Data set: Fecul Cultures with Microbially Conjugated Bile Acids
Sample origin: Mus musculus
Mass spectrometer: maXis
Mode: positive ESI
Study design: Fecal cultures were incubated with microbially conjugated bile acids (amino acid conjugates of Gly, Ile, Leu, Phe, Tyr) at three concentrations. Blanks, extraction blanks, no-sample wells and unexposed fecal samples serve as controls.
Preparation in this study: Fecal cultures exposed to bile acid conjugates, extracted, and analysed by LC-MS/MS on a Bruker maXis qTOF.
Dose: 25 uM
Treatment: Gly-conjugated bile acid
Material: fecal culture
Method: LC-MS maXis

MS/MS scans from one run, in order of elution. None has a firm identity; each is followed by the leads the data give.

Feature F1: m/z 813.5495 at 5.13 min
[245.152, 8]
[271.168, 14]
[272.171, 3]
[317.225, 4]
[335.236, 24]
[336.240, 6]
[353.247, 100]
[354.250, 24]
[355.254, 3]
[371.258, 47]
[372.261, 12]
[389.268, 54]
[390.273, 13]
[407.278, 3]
Ion formula probably C48H77O10+. This ion alone may not settle the call.

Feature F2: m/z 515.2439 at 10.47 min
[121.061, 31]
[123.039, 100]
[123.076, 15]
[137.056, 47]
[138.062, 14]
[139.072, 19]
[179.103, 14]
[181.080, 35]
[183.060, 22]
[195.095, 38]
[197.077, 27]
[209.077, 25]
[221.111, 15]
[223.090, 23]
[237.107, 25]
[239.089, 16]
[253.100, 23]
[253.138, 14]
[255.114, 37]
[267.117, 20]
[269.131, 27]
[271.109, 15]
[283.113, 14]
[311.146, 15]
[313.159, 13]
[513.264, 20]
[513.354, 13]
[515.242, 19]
Ion formula probably C21H35N6O9+. The call may need more than this one scan. Confidence 0.78.
Peak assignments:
  515.242: precursor
  311.146: C16H23O6+
  283.113: C10H15N6O4+
  253.100: C8H17N2O7+
  239.089: C12H15O5+
  223.090: C7H15N2O6+
  221.111: C8H17N2O5+
  209.077: C7H9N6O2+
  197.077: C6H9N6O2+
  195.095: C6H15N2O5+
  183.060: C4H11N2O6+
  181.080: C5H13N2O5+
  179.103: C7H11N6+
  139.072: C6H9N3O+•
  123.076: C3H11N2O3+
  121.061: C3H9N2O3+

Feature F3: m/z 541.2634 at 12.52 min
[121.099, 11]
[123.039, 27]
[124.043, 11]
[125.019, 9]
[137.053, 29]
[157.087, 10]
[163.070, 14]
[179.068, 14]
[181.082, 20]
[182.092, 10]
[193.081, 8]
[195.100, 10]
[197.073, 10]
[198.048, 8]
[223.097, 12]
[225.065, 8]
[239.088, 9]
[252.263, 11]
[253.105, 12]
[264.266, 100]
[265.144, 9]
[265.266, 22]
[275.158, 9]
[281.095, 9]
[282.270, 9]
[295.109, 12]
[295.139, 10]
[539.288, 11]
Small ions: 121.099 C9H13+.
